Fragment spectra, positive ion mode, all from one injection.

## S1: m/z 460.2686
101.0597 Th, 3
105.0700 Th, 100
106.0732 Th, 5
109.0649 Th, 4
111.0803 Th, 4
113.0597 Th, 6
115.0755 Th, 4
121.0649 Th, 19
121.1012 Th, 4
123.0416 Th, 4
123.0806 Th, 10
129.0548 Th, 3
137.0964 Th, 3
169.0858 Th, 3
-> Fragments with one fitting formula: 123.0806 C8H11O+, 121.0649 C8H9O+, 113.0597 C6H9O2+, 105.0700 C8H9+. tR 352 s.

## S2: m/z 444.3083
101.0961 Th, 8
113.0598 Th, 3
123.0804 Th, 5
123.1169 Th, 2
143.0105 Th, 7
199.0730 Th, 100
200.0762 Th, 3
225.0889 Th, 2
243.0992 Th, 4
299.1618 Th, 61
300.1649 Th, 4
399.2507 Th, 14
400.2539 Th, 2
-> C20H47NO7P+; most likely C20H43O7P as [M+NH4]+. No structure assigned. tR 450 s.
Candidates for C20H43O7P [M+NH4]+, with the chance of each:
  CCCCCCOCCOP(=O)(OCCOCCCC)OCCOCCCC (in silico) (0.10)
  none of these (0.90)
Peak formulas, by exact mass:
  m/z 399.2507 C18H40O7P+ loss of C2H7N
  m/z 299.1618 C12H28O6P+
  m/z 199.0730 C6H16O5P+
  m/z 143.0105 C2H8O5P+
  m/z 123.0804 C8H11O+
  m/z 101.0961 C6H13O+

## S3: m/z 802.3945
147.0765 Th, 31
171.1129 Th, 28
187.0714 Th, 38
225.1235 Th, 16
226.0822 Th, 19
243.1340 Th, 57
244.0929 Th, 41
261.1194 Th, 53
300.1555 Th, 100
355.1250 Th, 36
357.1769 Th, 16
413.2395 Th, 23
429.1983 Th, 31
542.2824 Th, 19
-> Fragments with one fitting formula: 147.0765 C5H11N2O3+. tR 119 s.

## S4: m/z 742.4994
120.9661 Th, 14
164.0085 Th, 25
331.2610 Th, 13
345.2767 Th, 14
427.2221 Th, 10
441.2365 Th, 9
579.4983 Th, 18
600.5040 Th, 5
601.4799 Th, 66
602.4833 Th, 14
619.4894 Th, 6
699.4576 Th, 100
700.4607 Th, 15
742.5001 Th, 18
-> Tentatively the lipid PE 33:1;O (C38H74NO9P, [M+Na]+). Another ion of the same compound would help confirm this. tR 650 s.
Peak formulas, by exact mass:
  m/z 742.5001 C38H74NNaO9P+ precursor
  m/z 699.4576 C36H69NaO9P+ loss of C2H5N
  m/z 619.4894 C36H68NaO6+
  m/z 601.4799 C36H66NaO5+
  m/z 441.2365 C21H39NaO6P+
  m/z 427.2221 C20H37NaO6P+
  m/z 345.2767 C21H38NaO2+
  m/z 331.2610 C20H36NaO2+
  m/z 164.0085 C2H8NNaO4P+

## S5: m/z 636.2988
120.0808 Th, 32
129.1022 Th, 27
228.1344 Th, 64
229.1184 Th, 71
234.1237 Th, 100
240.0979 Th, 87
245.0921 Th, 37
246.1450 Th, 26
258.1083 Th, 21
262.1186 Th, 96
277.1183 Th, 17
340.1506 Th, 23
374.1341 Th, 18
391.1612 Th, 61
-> C28H42N7O10+; most likely C28H41N7O10 as [M+H]+. No structure assigned. tR 136 s.
Peak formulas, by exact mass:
  m/z 374.1341 C18H20N3O6+
  m/z 262.1186 C13H16N3O3+
  m/z 258.1083 C10H16N3O5+
  m/z 245.0921 C13H13N2O3+
  m/z 234.1237 C12H16N3O2+
  m/z 228.1344 C10H18N3O3+
  m/z 129.1022 C6H13N2O+
  m/z 120.0808 C8H10N+

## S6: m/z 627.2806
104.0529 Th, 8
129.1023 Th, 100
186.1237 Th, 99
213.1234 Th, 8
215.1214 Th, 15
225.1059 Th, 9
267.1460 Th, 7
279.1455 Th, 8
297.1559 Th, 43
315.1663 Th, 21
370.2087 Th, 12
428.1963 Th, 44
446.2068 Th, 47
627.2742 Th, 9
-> Ion formula probably C27H43N6O9S+. tR 113 s.
Peak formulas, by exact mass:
  m/z 627.2742 C27H43N6O9S+ precursor
  m/z 279.1455 C13H19N4O3+
  m/z 267.1460 C12H19N4O3+
  m/z 225.1059 C11H17N2OS+
  m/z 215.1214 C10H19N2OS+
  m/z 213.1234 C10H17N2O3+
  m/z 186.1237 C8H16N3O2+
  m/z 129.1023 C6H13N2O+
  m/z 104.0529 C4H10NS+

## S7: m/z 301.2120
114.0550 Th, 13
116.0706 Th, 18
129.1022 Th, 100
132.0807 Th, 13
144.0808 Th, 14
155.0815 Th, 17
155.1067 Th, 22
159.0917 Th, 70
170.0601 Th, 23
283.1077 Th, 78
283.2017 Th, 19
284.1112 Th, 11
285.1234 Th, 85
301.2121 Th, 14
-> Ion formula probably C15H29N2O4+. Class: Carboxylic acids and derivatives. tR 136 s.
Peak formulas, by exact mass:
  m/z 301.2121 C15H29N2O4+ precursor
  m/z 283.2017 C15H27N2O3+ loss of H2O
  m/z 159.0917 C10H11N2+
  m/z 155.1067 C9H15O2+
  m/z 155.0815 C7H11N2O2+
  m/z 144.0808 C10H10N+
  m/z 132.0807 C9H10N+
  m/z 129.1022 C6H13N2O+
  m/z 116.0706 C5H10NO2+
  m/z 114.0550 C5H8NO2+

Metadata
Species: Streptomyces sp.
MS platform: Q Exactive
This injection: medium: ISP-2 agar; extract: methanol; time: 14 days; method: C18 reversed phase, positive mode DDA, Q Exactive; material: culture extract
Project: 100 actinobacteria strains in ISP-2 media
